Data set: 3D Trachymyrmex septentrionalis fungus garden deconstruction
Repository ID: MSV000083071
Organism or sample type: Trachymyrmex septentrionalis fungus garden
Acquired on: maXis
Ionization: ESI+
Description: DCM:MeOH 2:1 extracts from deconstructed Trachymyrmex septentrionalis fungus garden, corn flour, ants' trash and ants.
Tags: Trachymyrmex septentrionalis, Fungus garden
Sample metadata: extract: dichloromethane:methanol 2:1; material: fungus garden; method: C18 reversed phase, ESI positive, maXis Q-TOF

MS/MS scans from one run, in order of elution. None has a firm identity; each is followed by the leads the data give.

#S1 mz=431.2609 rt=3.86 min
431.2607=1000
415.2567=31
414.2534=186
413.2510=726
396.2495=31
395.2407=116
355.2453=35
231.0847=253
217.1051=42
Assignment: C20H40NaO8+; most likely C20H40O8 as [M+Na]+. No structure assigned. A better scan would help confirm this. (p = 0.76).
Peak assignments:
431.2607 C20H40NaO8+ precursor
413.2510 C20H38NaO7+ loss of H2O
355.2453 C18H36NaO5+ loss of C2H4O3
231.0847 C8H16NaO6+
217.1051 C8H18NaO5+

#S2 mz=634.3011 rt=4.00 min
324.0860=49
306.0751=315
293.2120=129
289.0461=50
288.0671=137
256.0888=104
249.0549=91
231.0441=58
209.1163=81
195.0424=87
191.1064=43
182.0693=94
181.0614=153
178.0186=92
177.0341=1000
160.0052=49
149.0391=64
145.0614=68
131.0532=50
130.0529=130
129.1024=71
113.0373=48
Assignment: Tentative composition C28H48N3O11S+. A better scan would help confirm this. (p = 0.79).
Peak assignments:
293.2120 C18H29O3+
289.0461 C13H9N2O6+
256.0888 C17H10N3+
191.1064 C12H15O2+
181.0614 C8H9N2O3+
178.0186 C5H8NO4S+
145.0614 C5H9N2O3+
131.0532 C6H11OS+
130.0529 C8H6N2+•
129.1024 C6H13N2O+

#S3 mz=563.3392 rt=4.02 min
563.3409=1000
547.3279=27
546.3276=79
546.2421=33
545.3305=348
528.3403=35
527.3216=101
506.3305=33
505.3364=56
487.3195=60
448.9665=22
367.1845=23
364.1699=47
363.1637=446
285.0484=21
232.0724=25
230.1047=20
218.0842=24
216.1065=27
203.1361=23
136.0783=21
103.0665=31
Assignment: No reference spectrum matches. Formula: undetermined. Losses from the precursor: H2O to 545.3305, 2 H2O to 527.3216.
